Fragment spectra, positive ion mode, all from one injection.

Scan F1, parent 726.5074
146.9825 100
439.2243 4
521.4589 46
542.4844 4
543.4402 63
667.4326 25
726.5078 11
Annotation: Likely formula C38H74NO8P ([M+Na]+, ion C38H74NNaO8P+). Class: Glycerophospholipids. Elutes at 16.5 min.
Peak assignments: m/z 726.5078 C38H74NNaO8P+ precursor; m/z 667.4326 C35H65NaO8P+ loss of C3H9N; m/z 543.4402 C33H60NaO4+; m/z 521.4589 C33H61O4+; m/z 146.9825 C2H5NaO4P+

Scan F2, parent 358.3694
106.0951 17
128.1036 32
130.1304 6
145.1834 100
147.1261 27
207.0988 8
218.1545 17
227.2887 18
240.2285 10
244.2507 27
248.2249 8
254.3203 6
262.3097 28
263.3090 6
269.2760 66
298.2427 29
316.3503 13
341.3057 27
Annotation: Tentative composition C22H48NO2+. Elutes at 16.6 min.

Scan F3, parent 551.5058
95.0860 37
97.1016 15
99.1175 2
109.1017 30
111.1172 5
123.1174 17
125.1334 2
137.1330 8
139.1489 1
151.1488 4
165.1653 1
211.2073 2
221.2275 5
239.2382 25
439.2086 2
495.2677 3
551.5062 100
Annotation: Composition C35H67O4+; not identified further. Class: Glycerolipids. Elutes at 16.6 min.
Peak assignments: m/z 551.5062 C35H67O4+ precursor; m/z 239.2382 C16H31O+; m/z 221.2275 C16H29+; m/z 211.2073 C14H27O+; m/z 151.1488 C11H19+; m/z 137.1330 C10H17+; m/z 125.1334 C9H17+; m/z 123.1174 C9H15+; m/z 111.1172 C8H15+; m/z 109.1017 C8H13+; m/z 99.1175 C7H15+; m/z 97.1016 C7H13+; m/z 95.0860 C7H11+

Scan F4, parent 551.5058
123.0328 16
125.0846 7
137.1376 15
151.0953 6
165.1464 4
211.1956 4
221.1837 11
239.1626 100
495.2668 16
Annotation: Composition C35H67O4+; not identified further. This scan alone may not settle the call. Elutes at 16.6 min.

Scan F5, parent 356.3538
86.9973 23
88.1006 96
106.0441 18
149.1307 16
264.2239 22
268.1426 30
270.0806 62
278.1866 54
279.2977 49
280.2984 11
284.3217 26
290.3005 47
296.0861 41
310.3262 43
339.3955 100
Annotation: Composition C22H46NO2+; not identified further. Some main peaks are unassigned, so the spectrum may be mixed. Elutes at 16.7 min.

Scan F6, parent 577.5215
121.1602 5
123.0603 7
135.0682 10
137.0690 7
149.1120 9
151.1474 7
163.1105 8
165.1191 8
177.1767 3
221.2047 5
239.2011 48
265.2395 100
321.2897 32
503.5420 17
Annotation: Tentative composition C37H69O4+. This scan alone may not settle the call. Some main peaks are unassigned, so the spectrum may be mixed. Elutes at 16.7 min.

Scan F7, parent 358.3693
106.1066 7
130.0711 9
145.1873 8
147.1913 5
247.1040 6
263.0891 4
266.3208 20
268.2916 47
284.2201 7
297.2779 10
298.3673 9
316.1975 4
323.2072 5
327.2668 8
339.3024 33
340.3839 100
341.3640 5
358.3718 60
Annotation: Tentative composition C22H48NO2+. Some main peaks are unassigned, so the spectrum may be mixed. Elutes at 16.8 min.

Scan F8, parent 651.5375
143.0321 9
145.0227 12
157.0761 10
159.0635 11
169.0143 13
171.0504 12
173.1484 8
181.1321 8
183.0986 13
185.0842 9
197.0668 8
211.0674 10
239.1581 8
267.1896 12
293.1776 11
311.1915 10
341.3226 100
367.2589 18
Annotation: Composition C43H71O4+; not identified further. This scan alone may not settle the call. Elutes at 16.8 min.

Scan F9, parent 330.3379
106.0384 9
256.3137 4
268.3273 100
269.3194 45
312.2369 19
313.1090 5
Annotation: Tentative composition C20H44NO2+. Some main peaks are unassigned, so the spectrum may be mixed. Elutes at 16.8 min.

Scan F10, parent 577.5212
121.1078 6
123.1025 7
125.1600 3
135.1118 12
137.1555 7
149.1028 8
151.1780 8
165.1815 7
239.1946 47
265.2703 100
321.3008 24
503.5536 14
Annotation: Composition C37H69O4+; not identified further. This scan alone may not settle the call. Some main peaks are unassigned, so the spectrum may be mixed. Elutes at 16.8 min.

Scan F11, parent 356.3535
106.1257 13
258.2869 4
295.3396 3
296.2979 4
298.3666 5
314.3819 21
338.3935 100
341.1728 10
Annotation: Tentative composition C22H46NO2+. Some main peaks are unassigned, so the spectrum may be mixed. Elutes at 16.8 min.

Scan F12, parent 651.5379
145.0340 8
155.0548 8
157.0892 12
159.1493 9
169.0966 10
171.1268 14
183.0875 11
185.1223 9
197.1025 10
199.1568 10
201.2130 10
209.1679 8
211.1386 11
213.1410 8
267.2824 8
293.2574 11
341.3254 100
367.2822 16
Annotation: Composition C43H71O4+; not identified further. This scan alone may not settle the call. Some main peaks are unassigned, so the spectrum may be mixed. Elutes at 16.9 min.

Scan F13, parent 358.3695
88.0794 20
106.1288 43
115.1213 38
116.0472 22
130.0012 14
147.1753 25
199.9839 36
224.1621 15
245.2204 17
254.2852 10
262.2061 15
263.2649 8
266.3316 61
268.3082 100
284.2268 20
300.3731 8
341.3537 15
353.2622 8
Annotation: Tentative composition C22H48NO2+. Elutes at 16.9 min.

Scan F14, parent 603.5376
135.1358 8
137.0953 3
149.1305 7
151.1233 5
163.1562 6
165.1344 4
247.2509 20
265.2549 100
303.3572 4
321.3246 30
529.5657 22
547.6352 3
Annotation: Tentative composition C39H71O4+. Elutes at 16.9 min.

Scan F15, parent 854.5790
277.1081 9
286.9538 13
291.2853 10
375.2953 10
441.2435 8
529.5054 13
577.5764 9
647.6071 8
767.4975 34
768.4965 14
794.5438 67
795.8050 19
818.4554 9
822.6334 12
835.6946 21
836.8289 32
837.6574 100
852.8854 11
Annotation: Tentative composition C43H85NO13P+. This scan alone may not settle the call. Some main peaks are unassigned, so the spectrum may be mixed. Elutes at 16.9 min.

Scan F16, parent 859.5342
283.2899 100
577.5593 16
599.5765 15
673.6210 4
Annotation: Tentative composition C43H81NaO13P+. This scan alone may not settle the call. Some main peaks are unassigned, so the spectrum may be mixed. Elutes at 16.9 min.

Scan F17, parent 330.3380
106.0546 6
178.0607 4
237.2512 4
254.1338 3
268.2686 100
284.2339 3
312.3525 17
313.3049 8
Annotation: Tentative composition C20H44NO2+. Some main peaks are unassigned, so the spectrum may be mixed. Elutes at 17.0 min.

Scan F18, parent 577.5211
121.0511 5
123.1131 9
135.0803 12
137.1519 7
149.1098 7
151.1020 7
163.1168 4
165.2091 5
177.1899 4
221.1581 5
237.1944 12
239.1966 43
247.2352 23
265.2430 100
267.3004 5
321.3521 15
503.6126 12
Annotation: Tentative composition C37H69O4+. This scan alone may not settle the call. Some main peaks are unassigned, so the spectrum may be mixed. Elutes at 17.0 min.

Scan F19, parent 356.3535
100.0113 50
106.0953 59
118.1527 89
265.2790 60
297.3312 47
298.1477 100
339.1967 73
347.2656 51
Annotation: Composition C22H46NO2+; not identified further. Some main peaks are unassigned, so the spectrum may be mixed. Elutes at 17.0 min.

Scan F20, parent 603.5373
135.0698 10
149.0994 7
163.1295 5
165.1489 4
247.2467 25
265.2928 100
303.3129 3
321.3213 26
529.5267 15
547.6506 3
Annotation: Tentative composition C39H71O4+. Some main peaks are unassigned, so the spectrum may be mixed. Elutes at 17.0 min.

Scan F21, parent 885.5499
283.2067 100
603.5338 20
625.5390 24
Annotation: Likely the lipid PI 36:2 (C45H83O13P, [M+Na]+). This scan alone may not settle the call. Elutes at 17.1 min.
Peak assignments: m/z 625.5390 C36H74NaO6+; m/z 603.5338 C37H72NaO4+; m/z 283.2067 C20H27O+

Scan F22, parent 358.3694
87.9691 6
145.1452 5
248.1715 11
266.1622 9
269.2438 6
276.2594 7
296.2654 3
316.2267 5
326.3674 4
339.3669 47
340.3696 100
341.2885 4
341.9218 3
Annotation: Tentative composition C22H48NO2+. Some main peaks are unassigned, so the spectrum may be mixed. Elutes at 17.1 min.

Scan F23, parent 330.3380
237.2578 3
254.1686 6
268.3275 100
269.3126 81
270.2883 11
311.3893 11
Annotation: Composition C20H44NO2+; not identified further. Some main peaks are unassigned, so the spectrum may be mixed. Elutes at 17.1 min.

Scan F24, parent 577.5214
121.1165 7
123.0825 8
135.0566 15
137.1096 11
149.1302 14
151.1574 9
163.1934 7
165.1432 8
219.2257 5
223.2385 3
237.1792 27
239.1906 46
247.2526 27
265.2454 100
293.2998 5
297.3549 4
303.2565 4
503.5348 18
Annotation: Tentative composition C37H69O4+. Some main peaks are unassigned, so the spectrum may be mixed. Elutes at 17.1 min.

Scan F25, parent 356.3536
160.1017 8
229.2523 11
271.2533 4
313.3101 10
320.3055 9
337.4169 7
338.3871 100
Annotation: Composition C22H46NO2+; not identified further. Some main peaks are unassigned, so the spectrum may be mixed. Elutes at 17.1 min.

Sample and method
Organism: Homo sapiens
MS platform: LTQ Orbitrap Velos
This injection: material: cells; strain: HEK293T; time: 48 h
Title: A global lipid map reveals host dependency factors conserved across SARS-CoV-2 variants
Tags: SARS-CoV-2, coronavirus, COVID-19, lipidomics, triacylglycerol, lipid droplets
